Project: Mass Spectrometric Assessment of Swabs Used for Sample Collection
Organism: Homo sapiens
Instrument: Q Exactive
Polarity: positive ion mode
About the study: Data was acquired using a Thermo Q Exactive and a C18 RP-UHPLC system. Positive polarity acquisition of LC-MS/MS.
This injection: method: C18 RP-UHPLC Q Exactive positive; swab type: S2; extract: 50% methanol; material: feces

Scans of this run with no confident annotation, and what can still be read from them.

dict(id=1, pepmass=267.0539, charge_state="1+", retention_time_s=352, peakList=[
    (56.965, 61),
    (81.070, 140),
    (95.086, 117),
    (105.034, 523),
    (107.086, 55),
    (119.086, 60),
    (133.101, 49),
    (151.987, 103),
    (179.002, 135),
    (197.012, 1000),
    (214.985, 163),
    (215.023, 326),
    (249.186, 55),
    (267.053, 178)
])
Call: Small ions: 119.086 C9H11+, 107.086 C8H11+, 95.086 C7H11+, 81.070 C6H9+. Formula candidates: C10H13FKN2O3+ 0.17.

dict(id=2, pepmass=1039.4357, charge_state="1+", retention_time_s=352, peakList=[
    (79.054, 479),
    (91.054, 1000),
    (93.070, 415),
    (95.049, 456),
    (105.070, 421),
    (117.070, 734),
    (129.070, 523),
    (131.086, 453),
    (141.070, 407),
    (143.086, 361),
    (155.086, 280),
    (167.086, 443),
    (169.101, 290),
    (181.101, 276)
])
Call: Small ions: 169.101 C13H13+, 155.086 C12H11+, 143.086 C11H11+, 141.070 C11H9+, 131.086 C10H11+, 129.070 C10H9+, 117.070 C9H9+, 105.070 C8H9+, 95.049 C6H7O+, 93.070 C7H9+, 91.054 C7H7+, 79.054 C6H7+. Often a marker: 91.054 (benzyl or tropylium); isomers are possible.

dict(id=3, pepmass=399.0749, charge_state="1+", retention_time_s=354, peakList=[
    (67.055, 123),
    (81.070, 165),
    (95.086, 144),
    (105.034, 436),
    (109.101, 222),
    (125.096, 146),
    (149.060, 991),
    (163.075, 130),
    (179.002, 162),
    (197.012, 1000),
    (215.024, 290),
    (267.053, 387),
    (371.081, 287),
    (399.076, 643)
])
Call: Precursor loses CO to 371.081. Small ions: 125.096 C8H13O+, 109.101 C8H13+, 95.086 C7H11+, 81.070 C6H9+, 67.055 C5H7+. Formula candidates: C18H15N4O5S+ 0.24; C17H19O9S+ 0.19.

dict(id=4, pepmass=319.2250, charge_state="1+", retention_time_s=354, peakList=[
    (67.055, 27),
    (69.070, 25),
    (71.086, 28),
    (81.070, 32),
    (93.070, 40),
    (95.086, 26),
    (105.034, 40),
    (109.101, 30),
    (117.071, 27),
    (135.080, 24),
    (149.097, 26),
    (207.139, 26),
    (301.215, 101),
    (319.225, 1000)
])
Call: Precursor loses H2O to 301.215. Small ions: 135.080 C9H11O+, 117.071 C9H9+, 109.101 C8H13+, 95.086 C7H11+, 93.070 C7H9+, 81.070 C6H9+, 71.086 C5H11+, 69.070 C5H9+, 67.055 C5H7+. Formula candidates: C18H32NaO3+ 0.13. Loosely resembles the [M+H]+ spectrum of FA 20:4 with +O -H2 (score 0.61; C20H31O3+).

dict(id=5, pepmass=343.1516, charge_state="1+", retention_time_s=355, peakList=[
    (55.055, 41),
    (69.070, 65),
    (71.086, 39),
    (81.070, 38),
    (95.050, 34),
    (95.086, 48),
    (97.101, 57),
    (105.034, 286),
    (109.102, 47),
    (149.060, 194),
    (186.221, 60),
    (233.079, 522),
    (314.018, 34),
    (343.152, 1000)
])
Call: Ion C18H24NaO5+, likely [M+Na]+ of C18H24O5; structure open. (p = 0.81).
Annotated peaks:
- 343.152 C18H24NaO5+ precursor
- 233.079 C11H14NaO4+
- 149.060 C9H9O2+
- 109.102 C8H13+
- 105.034 C7H5O+
- 97.101 C7H13+
- 95.086 C7H11+
- 95.050 C6H7O+
- 81.070 C6H9+
- 71.086 C5H11+
- 69.070 C5H9+
- 55.055 C4H7+

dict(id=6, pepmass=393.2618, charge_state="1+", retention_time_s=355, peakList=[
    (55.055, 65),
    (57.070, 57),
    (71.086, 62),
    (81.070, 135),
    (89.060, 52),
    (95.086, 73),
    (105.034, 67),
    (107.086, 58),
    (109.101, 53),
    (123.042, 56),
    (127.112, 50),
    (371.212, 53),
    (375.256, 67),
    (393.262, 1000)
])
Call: Best ion formula, uncertain: C21H38NaO5+. This ion alone may not settle the call. (p = 0.54).
Annotated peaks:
- 393.262 C21H38NaO5+ precursor
- 127.112 C8H15O+
- 123.042 C5H8NaO2+
- 109.101 C8H13+
- 107.086 C8H11+
- 105.034 C7H5O+
- 95.086 C7H11+
- 81.070 C6H9+
- 71.086 C5H11+
- 57.070 C4H9+
- 55.055 C4H7+

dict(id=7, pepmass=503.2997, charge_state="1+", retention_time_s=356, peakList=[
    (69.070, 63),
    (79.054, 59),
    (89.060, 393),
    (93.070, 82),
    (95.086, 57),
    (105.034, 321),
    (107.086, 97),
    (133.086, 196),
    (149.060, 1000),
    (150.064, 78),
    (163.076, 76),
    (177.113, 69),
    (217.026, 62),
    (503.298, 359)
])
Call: Small ions: 133.086 C6H13O3+, 107.086 C8H11+, 95.086 C7H11+, 93.070 C7H9+, 89.060 C4H9O2+, 79.054 C6H7+, 69.070 C5H9+. Often a marker: 133.086 (polyethylene glycol unit), 89.060 (polyethylene glycol unit); isomers are possible.

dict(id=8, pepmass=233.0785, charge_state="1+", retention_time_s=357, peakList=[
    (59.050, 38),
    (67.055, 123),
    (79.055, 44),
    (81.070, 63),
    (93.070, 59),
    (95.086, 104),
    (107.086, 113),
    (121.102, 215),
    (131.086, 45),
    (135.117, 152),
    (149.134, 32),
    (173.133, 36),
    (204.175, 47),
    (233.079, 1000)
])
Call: Ion C11H14NaO4+, likely [M+Na]+ of C11H14O4; structure open. (p = 0.90).
Annotated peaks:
- 233.079 C11H14NaO4+ precursor
- 131.086 C10H11+
- 121.102 C9H13+
- 107.086 C8H11+
- 95.086 C7H11+
- 93.070 C7H9+
- 81.070 C6H9+
- 79.055 C6H7+
- 67.055 C5H7+
- 59.050 C3H7O+

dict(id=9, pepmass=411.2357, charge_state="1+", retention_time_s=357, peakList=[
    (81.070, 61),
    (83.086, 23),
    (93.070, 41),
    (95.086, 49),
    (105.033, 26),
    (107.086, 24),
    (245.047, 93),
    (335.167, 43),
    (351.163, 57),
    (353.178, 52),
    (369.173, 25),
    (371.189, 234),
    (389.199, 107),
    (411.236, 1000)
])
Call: Best ion formula, uncertain: C20H36NaO7+. A better scan would help confirm this.

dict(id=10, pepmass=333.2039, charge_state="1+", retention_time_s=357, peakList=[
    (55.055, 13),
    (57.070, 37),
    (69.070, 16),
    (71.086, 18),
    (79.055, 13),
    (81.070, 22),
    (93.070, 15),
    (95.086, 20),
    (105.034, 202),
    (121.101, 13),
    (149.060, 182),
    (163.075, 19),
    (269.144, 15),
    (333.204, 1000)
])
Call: Best ion formula, uncertain: C18H30NaO4+. This ion alone may not settle the call. (p = 0.87).
Annotated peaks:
- 333.204 C18H30NaO4+ precursor
- 163.075 C10H11O2+
- 149.060 C9H9O2+
- 121.101 C9H13+
- 105.034 C7H5O+
- 95.086 C7H11+
- 93.070 C7H9+
- 81.070 C6H9+
- 79.055 C6H7+
- 71.086 C5H11+
- 69.070 C5H9+
- 57.070 C4H9+
- 55.055 C4H7+

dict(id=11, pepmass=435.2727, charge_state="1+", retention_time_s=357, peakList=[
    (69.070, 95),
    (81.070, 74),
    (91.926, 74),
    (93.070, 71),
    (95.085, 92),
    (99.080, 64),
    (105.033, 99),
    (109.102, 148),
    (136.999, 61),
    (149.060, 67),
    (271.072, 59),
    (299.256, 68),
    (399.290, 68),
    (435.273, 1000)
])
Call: Small ions: 109.102 C8H13+, 99.080 C6H11O+, 95.085 C7H11+, 93.070 C7H9+, 81.070 C6H9+, 69.070 C5H9+.

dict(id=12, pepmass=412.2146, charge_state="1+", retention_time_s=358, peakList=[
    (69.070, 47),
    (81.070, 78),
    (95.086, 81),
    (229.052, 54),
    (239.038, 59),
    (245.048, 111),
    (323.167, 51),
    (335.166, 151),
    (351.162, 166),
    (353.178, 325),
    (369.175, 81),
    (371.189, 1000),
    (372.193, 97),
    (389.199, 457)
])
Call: Small ions: 95.086 C7H11+, 81.070 C6H9+.

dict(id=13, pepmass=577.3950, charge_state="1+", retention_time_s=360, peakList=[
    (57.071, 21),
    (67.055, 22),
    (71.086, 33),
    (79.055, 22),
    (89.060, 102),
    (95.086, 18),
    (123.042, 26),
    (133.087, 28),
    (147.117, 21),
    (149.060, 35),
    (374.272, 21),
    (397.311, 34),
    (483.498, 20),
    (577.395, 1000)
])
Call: Small ions: 147.117 C11H15+, 133.087 C6H13O3+, 95.086 C7H11+, 89.060 C4H9O2+, 79.055 C6H7+, 71.086 C5H11+, 67.055 C5H7+, 57.071 C4H9+. Often a marker: 133.087 (polyethylene glycol unit), 89.060 (polyethylene glycol unit); isomers are possible.

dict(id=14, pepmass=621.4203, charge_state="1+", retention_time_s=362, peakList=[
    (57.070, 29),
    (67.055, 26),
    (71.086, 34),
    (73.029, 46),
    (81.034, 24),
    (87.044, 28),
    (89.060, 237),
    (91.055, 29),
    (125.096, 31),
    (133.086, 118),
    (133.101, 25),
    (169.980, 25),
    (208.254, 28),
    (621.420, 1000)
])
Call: Ion C30H62NaO11+, likely [M+Na]+ of C30H62O11; structure open. This ion alone may not settle the call. (p = 0.75).
Annotated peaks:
- 621.420 C30H62NaO11+ precursor
- 133.101 C10H13+
- 133.086 C6H13O3+
- 125.096 C8H13O+
- 91.055 C7H7+
- 89.060 C4H9O2+
- 87.044 C4H7O2+
- 81.034 C5H5O+
- 73.029 C3H5O2+
- 71.086 C5H11+
- 67.055 C5H7+
- 57.070 C4H9+

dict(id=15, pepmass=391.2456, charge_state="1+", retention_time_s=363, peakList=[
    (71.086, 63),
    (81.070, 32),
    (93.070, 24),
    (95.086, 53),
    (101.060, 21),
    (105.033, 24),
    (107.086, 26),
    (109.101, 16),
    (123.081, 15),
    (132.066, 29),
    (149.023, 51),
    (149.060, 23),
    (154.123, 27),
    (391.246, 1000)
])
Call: Best ion formula, uncertain: C21H36NaO5+. The call may need more than this one scan. (p = 0.65).
Annotated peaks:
- 391.246 C21H36NaO5+ precursor
- 149.060 C9H9O2+
- 149.023 C8H5O3+
- 123.081 C8H11O+
- 109.101 C8H13+
- 107.086 C8H11+
- 105.033 C7H5O+
- 101.060 C5H9O2+
- 95.086 C7H11+
- 93.070 C7H9+
- 81.070 C6H9+
- 71.086 C5H11+

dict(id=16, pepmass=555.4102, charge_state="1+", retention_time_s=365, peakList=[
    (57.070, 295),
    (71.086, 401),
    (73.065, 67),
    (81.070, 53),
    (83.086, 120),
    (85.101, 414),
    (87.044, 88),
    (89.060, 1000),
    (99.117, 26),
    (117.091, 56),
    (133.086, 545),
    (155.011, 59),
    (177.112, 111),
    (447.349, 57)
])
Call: Tentatively CCCCCCCCCCOCCOCCOCCOCCOCCOCCOCCOCCOCCO or a related isomer (C28H58O10, [M+H]+). Likely class: Organooxygen compounds. (p = 0.52).
Structure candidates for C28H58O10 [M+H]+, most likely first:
- CCCCCCCCCCOCCOCCOCCOCCOCCOCCOCCOCCOCCO, p=52%
- CC(C)CCCCCCCOCCOCCOCCOCCOCCOCCOCCOCCOCCO, p=6%
- something else, p=42%
Annotated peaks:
- 177.112 C8H17O4+
- 133.086 C6H13O3+
- 117.091 C6H13O2+
- 89.060 C4H9O2+
- 87.044 C4H7O2+
- 85.101 C6H13+
- 83.086 C6H11+
- 81.070 C6H9+
- 73.065 C4H9O+
- 71.086 C5H11+
- 57.070 C4H9+

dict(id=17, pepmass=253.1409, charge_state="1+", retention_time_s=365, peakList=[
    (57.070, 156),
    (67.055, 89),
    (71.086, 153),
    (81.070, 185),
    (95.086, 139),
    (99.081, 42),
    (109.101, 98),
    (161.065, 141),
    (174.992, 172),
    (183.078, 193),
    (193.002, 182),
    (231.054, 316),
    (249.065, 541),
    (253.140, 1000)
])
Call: Best ion formula, uncertain: C12H22NaO4+. A better scan would help confirm this.

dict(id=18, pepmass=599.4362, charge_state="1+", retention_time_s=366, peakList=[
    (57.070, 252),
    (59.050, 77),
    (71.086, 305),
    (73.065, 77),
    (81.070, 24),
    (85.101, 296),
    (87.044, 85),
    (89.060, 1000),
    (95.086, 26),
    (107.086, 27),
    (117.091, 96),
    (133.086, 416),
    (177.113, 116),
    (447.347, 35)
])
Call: Tentatively CCCCCCCCCCOCCOCCOCCOCCOCCOCCOCCOCCOCCOCCO or a related isomer (C30H62O11, [M+H]+). (p = 0.60).
Structure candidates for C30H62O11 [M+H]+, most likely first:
- CCCCCCCCCCOCCOCCOCCOCCOCCOCCOCCOCCOCCOCCO, p=60%
- CCCCCCC(CCC)OCCOCCOCCOCCOCCOCCOCCOCCOCCOCCO, p=3%
- something else, p=37%
Annotated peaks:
- 177.113 C8H17O4+
- 133.086 C6H13O3+
- 117.091 C6H13O2+
- 89.060 C4H9O2+
- 87.044 C4H7O2+
- 85.101 C6H13+
- 73.065 C4H9O+
- 71.086 C5H11+
- 59.050 C3H7O+
- 57.070 C4H9+

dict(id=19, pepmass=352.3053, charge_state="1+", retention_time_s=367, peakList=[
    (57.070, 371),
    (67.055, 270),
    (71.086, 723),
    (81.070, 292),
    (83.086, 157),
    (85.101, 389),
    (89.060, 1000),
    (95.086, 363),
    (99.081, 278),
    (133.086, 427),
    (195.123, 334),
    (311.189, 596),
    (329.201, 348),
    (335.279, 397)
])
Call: Tentatively 2-[2-[2-(2-decoxyethoxy)ethoxy]ethoxy]ethanol, CCCCCCCCCCOCCOCCOCCOCCO or a related isomer (C18H38O5, [M+NH4]+). (p = 0.51).
Structure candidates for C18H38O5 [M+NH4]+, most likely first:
- 2-[2-[2-(2-decoxyethoxy)ethoxy]ethoxy]ethanol, CCCCCCCCCCOCCOCCOCCOCCO, p=44%
- 2-[2-[2-[2-(8-methylnonoxy)ethoxy]ethoxy]ethoxy]ethanol, CC(C)CCCCCCCOCCOCCOCCOCCO, p=4%
- something else, p=52%
Annotated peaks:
- 335.279 C18H39O5+
- 195.123 C8H19O5+
- 99.081 C6H11O+
- 95.086 C7H11+
- 85.101 C6H13+
- 83.086 C6H11+
- 81.070 C6H9+
- 71.086 C5H11+
- 67.055 C5H7+
- 57.070 C4H9+

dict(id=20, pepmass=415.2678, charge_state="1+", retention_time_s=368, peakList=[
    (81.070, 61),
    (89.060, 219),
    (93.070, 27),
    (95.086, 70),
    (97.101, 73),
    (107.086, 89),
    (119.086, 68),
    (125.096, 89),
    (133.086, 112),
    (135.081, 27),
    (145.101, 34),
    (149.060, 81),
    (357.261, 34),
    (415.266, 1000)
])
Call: Small ions: 145.101 C11H13+, 135.081 C9H11O+, 133.086 C6H13O3+, 125.096 C8H13O+, 119.086 C9H11+, 107.086 C8H11+, 97.101 C7H13+, 95.086 C7H11+, 93.070 C7H9+, 89.060 C4H9O2+, 81.070 C6H9+. Often a marker: 133.086 (polyethylene glycol unit), 89.060 (polyethylene glycol unit); isomers are possible. Formula candidates: C22H39O7+ 0.48.

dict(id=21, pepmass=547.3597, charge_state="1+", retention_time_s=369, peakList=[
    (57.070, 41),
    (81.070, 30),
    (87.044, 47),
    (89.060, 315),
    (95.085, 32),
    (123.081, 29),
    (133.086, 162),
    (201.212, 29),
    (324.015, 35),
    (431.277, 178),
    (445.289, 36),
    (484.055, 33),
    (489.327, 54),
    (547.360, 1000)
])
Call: Ion C30H52NaO7+, likely [M+Na]+ of C30H52O7; structure open. (p = 0.82).
Annotated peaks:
- 547.360 C30H52NaO7+ precursor
- 431.277 C24H40NaO5+
- 123.081 C8H11O+
- 95.085 C7H11+
- 87.044 C4H7O2+
- 81.070 C6H9+
- 57.070 C4H9+

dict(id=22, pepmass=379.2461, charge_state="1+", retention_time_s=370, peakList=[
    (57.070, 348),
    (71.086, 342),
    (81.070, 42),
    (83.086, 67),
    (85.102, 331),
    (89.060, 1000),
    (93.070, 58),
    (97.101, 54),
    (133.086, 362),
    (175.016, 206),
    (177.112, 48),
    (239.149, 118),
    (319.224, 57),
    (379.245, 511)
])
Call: Small ions: 133.086 C6H13O3+, 97.101 C7H13+, 93.070 C7H9+, 89.060 C4H9O2+, 85.102 C6H13+, 83.086 C6H11+, 71.086 C5H11+, 57.070 C4H9+. Often a marker: 133.086 (polyethylene glycol unit), 89.060 (polyethylene glycol unit); isomers are possible. Formula candidates: C22H35O5+ 0.15; C16H36N4O4P+ 0.09.

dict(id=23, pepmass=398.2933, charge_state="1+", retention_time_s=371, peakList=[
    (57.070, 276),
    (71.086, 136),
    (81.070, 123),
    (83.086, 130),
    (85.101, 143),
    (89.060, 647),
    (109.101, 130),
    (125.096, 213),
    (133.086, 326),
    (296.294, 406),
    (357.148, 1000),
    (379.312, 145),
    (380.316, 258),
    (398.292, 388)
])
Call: Best ion formula, uncertain: C19H44NO5S+. (p = 0.58).
Annotated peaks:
- 398.292 C19H44NO5S+ precursor
- 296.294 C19H38NO+
- 125.096 C8H13O+
- 109.101 C8H13+
- 85.101 C6H13+
- 83.086 C6H11+
- 81.070 C6H9+
- 71.086 C5H11+
- 57.070 C4H9+

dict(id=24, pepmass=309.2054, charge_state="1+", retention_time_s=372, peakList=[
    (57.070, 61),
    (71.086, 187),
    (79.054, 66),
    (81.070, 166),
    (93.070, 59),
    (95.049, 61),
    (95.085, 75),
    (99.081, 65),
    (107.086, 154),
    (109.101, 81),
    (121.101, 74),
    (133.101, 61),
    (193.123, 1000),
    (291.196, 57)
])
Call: A weak lead: FA 18:4;O2, C18H28O4, [M+H]+. (p = 0.54).
Annotated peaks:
- 291.196 C18H27O3+
- 193.123 C12H17O2+
- 133.101 C10H13+
- 121.101 C9H13+
- 109.101 C8H13+
- 107.086 C8H11+
- 99.081 C6H11O+
- 95.085 C7H11+
- 95.049 C6H7O+
- 93.070 C7H9+
- 81.070 C6H9+
- 79.054 C6H7+
- 71.086 C5H11+
- 57.070 C4H9+

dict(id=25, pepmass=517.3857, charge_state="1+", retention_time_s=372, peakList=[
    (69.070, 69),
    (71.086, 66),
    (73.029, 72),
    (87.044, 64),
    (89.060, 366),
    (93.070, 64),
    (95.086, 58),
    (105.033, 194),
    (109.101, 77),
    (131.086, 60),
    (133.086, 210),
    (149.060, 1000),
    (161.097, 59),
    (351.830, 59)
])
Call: Small ions: 133.086 C6H13O3+, 131.086 C10H11+, 109.101 C8H13+, 95.086 C7H11+, 93.070 C7H9+, 89.060 C4H9O2+, 87.044 C4H7O2+, 73.029 C3H5O2+, 71.086 C5H11+, 69.070 C5H9+. Often a marker: 133.086 (polyethylene glycol unit), 89.060 (polyethylene glycol unit); isomers are possible.

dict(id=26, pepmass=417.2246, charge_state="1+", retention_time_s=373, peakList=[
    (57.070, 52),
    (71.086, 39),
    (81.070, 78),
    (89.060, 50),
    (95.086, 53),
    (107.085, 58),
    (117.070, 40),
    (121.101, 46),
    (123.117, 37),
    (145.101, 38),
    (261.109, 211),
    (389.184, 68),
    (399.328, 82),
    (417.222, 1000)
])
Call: Small ions: 145.101 C11H13+, 123.117 C9H15+, 121.101 C9H13+, 117.070 C9H9+, 107.085 C8H11+, 95.086 C7H11+, 89.060 C4H9O2+, 81.070 C6H9+, 71.086 C5H11+, 57.070 C4H9+. Often a marker: 89.060 (polyethylene glycol unit); isomers are possible.

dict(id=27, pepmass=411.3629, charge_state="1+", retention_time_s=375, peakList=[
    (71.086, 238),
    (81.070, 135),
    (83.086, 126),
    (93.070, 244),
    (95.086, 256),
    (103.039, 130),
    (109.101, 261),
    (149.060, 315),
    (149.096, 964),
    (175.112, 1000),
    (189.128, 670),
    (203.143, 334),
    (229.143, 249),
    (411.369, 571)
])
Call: Small ions: 149.096 C10H13O+, 109.101 C8H13+, 103.039 C4H7O3+, 95.086 C7H11+, 93.070 C7H9+, 83.086 C6H11+, 81.070 C6H9+, 71.086 C5H11+. Formula candidates: C29H47O+ 0.40.

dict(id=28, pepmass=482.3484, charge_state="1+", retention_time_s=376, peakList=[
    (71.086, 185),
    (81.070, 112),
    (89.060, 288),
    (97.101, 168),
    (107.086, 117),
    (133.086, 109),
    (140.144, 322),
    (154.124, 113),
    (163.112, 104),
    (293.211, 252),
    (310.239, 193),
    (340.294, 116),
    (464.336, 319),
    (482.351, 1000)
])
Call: Composition C27H48NO6+; not identified further. A better scan would help confirm this. (p = 0.91).
Annotated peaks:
- 482.351 C27H48NO6+ precursor
- 464.336 C27H46NO5+
- 310.239 C18H32NO3+
- 293.211 C18H29O3+
- 163.112 C11H15O+
- 154.124 C9H16NO+
- 140.144 C9H18N+
- 107.086 C8H11+
- 97.101 C7H13+
- 81.070 C6H9+
- 71.086 C5H11+

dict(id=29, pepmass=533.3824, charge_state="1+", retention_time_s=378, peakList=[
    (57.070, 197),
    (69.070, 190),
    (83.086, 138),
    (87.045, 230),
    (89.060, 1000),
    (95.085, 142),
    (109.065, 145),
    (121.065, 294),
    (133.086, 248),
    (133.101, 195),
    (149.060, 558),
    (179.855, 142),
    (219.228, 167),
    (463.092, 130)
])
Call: Small ions: 133.101 C10H13+, 133.086 C6H13O3+, 121.065 C8H9O+, 109.065 C7H9O+, 95.085 C7H11+, 89.060 C4H9O2+, 87.045 C4H7O2+, 83.086 C6H11+, 69.070 C5H9+, 57.070 C4H9+. Often a marker: 133.086 (polyethylene glycol unit), 89.060 (polyethylene glycol unit); isomers are possible.
